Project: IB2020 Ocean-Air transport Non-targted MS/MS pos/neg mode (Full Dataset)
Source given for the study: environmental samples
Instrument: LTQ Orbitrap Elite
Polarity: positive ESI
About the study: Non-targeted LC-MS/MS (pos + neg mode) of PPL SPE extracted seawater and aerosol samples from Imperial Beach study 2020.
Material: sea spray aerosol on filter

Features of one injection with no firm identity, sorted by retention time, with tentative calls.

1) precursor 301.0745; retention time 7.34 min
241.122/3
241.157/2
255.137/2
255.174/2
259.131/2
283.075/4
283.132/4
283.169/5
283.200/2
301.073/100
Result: Unassigned.

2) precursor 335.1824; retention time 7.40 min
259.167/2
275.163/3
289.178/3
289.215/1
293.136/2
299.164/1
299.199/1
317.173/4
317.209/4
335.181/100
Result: Ion formula probably C17H28NaO5+. This scan alone may not settle the call.
Assigned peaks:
275.163: C17H23O3+
293.136: C14H22NaO5+
335.181: precursor

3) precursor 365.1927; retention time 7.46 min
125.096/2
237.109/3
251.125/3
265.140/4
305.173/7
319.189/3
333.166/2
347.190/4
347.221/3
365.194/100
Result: Ion formula probably C18H30NaO6+.
Assigned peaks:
125.096: C8H13O+
237.109: C11H18NaO4+
251.125: C12H20NaO4+
265.140: C13H22NaO4+
305.173: C18H25O4+
333.166: C17H26NaO5+
365.194: precursor

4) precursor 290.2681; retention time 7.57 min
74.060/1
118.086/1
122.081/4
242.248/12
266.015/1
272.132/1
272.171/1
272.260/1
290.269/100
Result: C16H36NO3+; most likely C16H35NO3 as [M+H]+. No structure assigned. Class: Organonitrogen compounds.
Assigned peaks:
74.060: C3H8NO+
118.086: C5H12NO2+
122.081: C4H12NO3+
242.248: C15H32NO+
290.269: precursor
Possible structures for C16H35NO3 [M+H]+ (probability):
N,N-bis(2-hydroxyethyl)dodecan-1-amine oxide, CCCCCCCCCCCC[N+]([O-])(CCO)CCO (0.46)
not listed (0.54)

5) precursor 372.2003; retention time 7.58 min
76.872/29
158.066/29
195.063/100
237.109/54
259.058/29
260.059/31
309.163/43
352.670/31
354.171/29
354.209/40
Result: No annotation.

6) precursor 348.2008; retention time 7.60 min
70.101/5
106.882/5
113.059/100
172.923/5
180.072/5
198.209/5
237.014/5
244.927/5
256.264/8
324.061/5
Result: Ion formula probably C16H30NO7+.
Assigned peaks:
113.059: C6H9O2+

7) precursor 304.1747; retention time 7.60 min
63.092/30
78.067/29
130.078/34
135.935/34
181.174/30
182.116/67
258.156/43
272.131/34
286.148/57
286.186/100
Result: Ion formula probably C14H26NO6+. This scan alone may not settle the call.

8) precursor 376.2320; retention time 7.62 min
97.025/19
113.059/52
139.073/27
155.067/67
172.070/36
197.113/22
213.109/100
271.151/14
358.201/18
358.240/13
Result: Ion formula probably C18H34NO7+. This ion alone may not settle the call.

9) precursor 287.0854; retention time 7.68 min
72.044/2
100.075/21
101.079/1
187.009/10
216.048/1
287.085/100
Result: Low-mass fragments fit 100.075 C5H10NO+, 72.044 C3H6NO+.

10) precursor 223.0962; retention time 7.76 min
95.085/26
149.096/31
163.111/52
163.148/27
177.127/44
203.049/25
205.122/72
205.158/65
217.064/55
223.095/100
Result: C12H15O4+; most likely C12H14O4 as [M+H]+. No structure assigned.

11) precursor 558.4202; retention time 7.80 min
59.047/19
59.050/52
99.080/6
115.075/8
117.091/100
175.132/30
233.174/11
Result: [M+NH4]+ of C27H56O10; best candidate, uncertain: PPG (9), CC(O)COC(C)COC(C)COC(C)COC(C)COC(C)COC(C)COC(C)COC(C)CO. Class: Organooxygen compounds.
Assigned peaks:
59.050: C3H7O+
99.080: C6H11O+
115.075: C6H11O2+
117.091: C6H13O2+
175.132: C9H19O3+
233.174: C12H25O4+
Possible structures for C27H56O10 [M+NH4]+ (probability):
PPG (9), CC(O)COC(C)COC(C)COC(C)COC(C)COC(C)COC(C)COC(C)COC(C)CO (0.70)
not listed (0.30)

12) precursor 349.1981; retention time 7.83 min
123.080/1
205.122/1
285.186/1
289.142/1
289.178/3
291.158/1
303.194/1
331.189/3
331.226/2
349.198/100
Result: C18H30NaO5+; most likely C18H30O5 as [M+Na]+. No structure assigned. This scan alone may not settle the call.
Assigned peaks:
123.080: C8H11O+
205.122: C13H17O2+
289.178: C18H25O3+
349.198: precursor

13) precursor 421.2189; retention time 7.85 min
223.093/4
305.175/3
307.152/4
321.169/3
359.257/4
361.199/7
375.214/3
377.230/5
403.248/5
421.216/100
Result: C21H34NaO7+; most likely C21H34O7 as [M+Na]+. No structure assigned. This scan alone may not settle the call.
Assigned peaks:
223.093: C10H16NaO4+
307.152: C17H23O5+
321.169: C18H25O5+
361.199: C21H29O5+
375.214: C20H32NaO5+
421.216: precursor

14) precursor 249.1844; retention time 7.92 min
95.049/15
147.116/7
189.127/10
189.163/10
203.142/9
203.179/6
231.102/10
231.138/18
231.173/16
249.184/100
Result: The ion is C16H25O2+.
Assigned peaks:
95.049: C6H7O+
147.116: C11H15+
189.127: C13H17O+
189.163: C14H21+
203.142: C14H19O+
203.179: C15H23+
231.173: C16H23O+
249.184: precursor

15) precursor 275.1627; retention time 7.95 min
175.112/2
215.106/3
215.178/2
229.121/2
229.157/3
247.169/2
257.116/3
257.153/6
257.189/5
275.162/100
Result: Mass differences fit CH2O2 to 229.157, C2H6O to 229.121.

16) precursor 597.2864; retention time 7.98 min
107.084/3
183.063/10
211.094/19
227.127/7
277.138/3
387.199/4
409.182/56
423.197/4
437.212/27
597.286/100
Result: Ion formula probably C28H46NaO12+.
Assigned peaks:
107.084: C8H11+
183.063: C7H12NaO4+
211.094: C9H16NaO4+
227.127: C12H19O4+
387.199: C19H31O8+
409.182: C19H30NaO8+
423.197: C20H32NaO8+
437.212: C21H34NaO8+
597.286: precursor

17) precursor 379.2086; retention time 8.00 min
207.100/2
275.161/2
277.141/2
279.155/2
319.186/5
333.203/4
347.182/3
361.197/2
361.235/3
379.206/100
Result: C19H32NaO6+; most likely C19H32O6 as [M+Na]+. No structure assigned.
Assigned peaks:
275.161: C15H24NaO3+
277.141: C14H22NaO4+
279.155: C14H24NaO4+
319.186: C17H28NaO4+
333.203: C18H30NaO4+
347.182: C18H28NaO5+
361.197: C19H30NaO5+
379.206: precursor

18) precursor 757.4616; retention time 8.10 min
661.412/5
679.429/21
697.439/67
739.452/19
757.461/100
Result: C42H65N2O10+; most likely C42H64N2O10 as [M+H]+. No structure assigned.
Assigned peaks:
679.429: C40H59N2O7+
697.439: C40H61N2O8+
739.452: C42H63N2O9+
757.461: precursor
Possible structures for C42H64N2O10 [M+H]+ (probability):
CNCCNCC1(O)C2OC(=O)C=C2C2C(CC3(O)C2(C)CCC2C3(O)CC3CC(C(C)C4CCCC4)CCC4C(O)CCC2(C=O)C34OC(C)=O)C1O (in silico) (0.05)
CNCCNCC1(O)C2OC(=O)C=C2C2C(CC3(OC(C)=O)C2(C)CCC2C3(O)CC3CC(C(C)C4CCCC4)CCC4C(O)CCC2(C=O)C34O)C1O (in silico) (0.03)
CNCCNCC1(O)C2OC(=O)C=C2C2C(CC3(O)C2(C)CCC2C3(O)CC3CC(C(C)C4CCCC4)CCC4C(OC(C)=O)CCC2(C=O)C34O)C1O (in silico) (0.03)
not listed (0.89)

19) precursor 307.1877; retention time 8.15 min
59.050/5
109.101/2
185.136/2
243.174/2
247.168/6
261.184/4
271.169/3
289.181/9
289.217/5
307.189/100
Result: Low-mass fragments fit 109.101 C8H13+.

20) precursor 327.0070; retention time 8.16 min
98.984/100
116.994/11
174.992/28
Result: Ion formula probably C9H19Cl3O4P+. Class: Organic phosphoric acids and derivatives.
Possible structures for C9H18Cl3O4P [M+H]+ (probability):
Tris(1-chloro-2-propyl)phosphate, CC(CCl)OP(=O)(OC(C)CCl)OC(C)CCl (0.30)
Tris(2-chloropropyl) phosphate, CC(Cl)COP(=O)(OCC(C)Cl)OCC(C)Cl (0.04)
not listed (0.66)

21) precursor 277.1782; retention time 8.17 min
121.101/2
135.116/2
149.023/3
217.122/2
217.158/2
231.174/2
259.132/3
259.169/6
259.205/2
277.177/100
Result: Ion formula probably C17H25O3+. Possibly formed in the source.
Assigned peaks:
121.101: C9H13+
135.116: C10H15+
149.023: C8H5O3+
217.122: C14H17O2+
217.158: C15H21O+
231.174: C16H23O+
259.169: C17H23O2+
277.177: precursor

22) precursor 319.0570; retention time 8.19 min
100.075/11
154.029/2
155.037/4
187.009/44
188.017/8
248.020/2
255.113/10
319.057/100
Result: C10H20N2NaO2S3+; most likely C10H20N2O2S3 as [M+Na]+. No structure assigned.
Assigned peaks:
100.075: C5H10NO+
154.029: C5H9NNaOS+
188.017: C5H11NNaOS2+
248.020: C7H15NNaOS3+
255.113: C10H20N2NaO2S+
319.057: precursor
Possible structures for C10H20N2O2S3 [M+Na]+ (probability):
CCN(CC)C(=O)SSSC(=O)N(CC)CC (in silico) (0.20)
not listed (0.80)

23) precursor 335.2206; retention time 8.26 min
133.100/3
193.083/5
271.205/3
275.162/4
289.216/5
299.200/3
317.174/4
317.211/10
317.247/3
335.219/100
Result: C20H31O4+; most likely C20H30O4 as [M+H]+. No structure assigned.
Assigned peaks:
133.100: C10H13+
271.205: C19H27O+
275.162: C17H23O3+
299.200: C20H27O2+
317.211: C20H29O3+
335.219: precursor

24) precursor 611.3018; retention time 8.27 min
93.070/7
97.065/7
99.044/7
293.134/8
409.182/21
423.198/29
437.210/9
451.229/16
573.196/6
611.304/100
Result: Ion formula probably C29H48NaO12+.
Assigned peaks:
93.070: C7H9+
97.065: C6H9O+
99.044: C5H7O2+
293.134: C14H22NaO5+
409.182: C19H30NaO8+
423.198: C20H32NaO8+
451.229: C22H36NaO8+
611.304: precursor

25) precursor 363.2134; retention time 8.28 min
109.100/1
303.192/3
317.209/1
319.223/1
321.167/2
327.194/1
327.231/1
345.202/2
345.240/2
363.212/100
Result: C19H32NaO5+; most likely C19H32O5 as [M+Na]+. No structure assigned.
Assigned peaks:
109.100: C8H13+
303.192: C17H28NaO3+
319.223: C18H32NaO3+
321.167: C16H26NaO5+
345.202: C19H30NaO4+
363.212: precursor

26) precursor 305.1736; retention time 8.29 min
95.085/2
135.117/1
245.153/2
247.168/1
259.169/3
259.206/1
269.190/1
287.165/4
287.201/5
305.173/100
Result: The ion is C18H25O4+. This scan alone may not settle the call.
Assigned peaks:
95.085: C7H11+
135.117: C10H15+
245.153: C16H21O2+
247.168: C16H23O2+
259.169: C17H23O2+
305.173: precursor

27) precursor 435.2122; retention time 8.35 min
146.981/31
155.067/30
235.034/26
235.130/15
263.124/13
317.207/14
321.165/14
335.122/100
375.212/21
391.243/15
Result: C18H37NaO8P+; most likely C18H37O8P as [M+Na]+. No structure assigned. Class: Organic phosphoric acids and derivatives. This scan alone may not settle the call.
Assigned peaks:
146.981: C2H5NaO4P+
155.067: C6H12NaO3+
235.034: C6H13NaO6P+
335.122: C12H25NaO7P+
375.212: C15H36O8P+
Possible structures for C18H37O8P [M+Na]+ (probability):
bis(2-butoxyethyl) 2-(4-oxobutoxy)ethyl phosphate, CCCCOCCOP(=O)(OCCOCCCC)OCCOCCCC=O (0.11)
not listed (0.89)

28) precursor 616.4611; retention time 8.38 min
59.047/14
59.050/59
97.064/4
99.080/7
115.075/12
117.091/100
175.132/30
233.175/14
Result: [M+NH4]+ of C30H62O11; best candidate, uncertain: PPG (10), CC(O)COC(C)COC(C)COC(C)COC(C)COC(C)COC(C)COC(C)COC(C)COC(C)CO. Class: Organooxygen compounds.
Assigned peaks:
59.050: C3H7O+
97.064: C6H9O+
99.080: C6H11O+
115.075: C6H11O2+
117.091: C6H13O2+
175.132: C9H19O3+
233.175: C12H25O4+
Possible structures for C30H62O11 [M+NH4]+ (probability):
PPG (10), CC(O)COC(C)COC(C)COC(C)COC(C)COC(C)COC(C)COC(C)COC(C)COC(C)CO (0.64)
CC(O)COC(C)COC(C)COC(C)COC(C)COCC(C)OCC(C)OCC(C)OCC(C)OCC(C)O (0.07)
not listed (0.29)

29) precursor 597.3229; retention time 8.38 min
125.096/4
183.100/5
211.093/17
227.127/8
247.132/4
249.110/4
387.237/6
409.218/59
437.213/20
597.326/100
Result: Unassigned.

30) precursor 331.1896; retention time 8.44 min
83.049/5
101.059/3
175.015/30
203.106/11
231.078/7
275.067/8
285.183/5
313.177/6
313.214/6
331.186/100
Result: Mass differences fit CH2O2 to 285.183. Low-mass fragments fit 101.059 C5H9O2+, 83.049 C5H7O+.

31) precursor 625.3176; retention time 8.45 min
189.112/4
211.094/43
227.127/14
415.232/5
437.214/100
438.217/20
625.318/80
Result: Ion formula probably C30H50NaO12+.
Assigned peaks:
189.112: C9H17O4+
211.094: C9H16NaO4+
227.127: C12H19O4+
415.232: C21H35O8+
437.214: C21H34NaO8+
625.318: precursor

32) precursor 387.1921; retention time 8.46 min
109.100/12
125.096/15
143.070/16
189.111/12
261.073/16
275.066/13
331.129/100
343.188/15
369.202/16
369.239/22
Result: Mass differences fit C4H8 to 331.129. Low-mass fragments fit 143.070 C7H11O3+, 125.096 C8H13O+.

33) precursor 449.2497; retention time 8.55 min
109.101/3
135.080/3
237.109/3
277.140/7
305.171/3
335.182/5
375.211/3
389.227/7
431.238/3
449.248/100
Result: Ion formula probably C23H38NaO7+.
Assigned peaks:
109.101: C8H13+
135.080: C9H11O+
237.109: C11H18NaO4+
277.140: C14H22NaO4+
305.171: C16H26NaO4+
335.182: C17H28NaO5+
389.227: C21H34NaO5+
431.238: C23H36NaO6+
449.248: precursor

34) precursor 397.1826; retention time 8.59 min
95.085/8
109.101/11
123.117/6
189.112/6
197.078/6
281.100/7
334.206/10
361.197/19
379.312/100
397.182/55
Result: The ion is C18H30NaO8+. This scan alone may not settle the call.
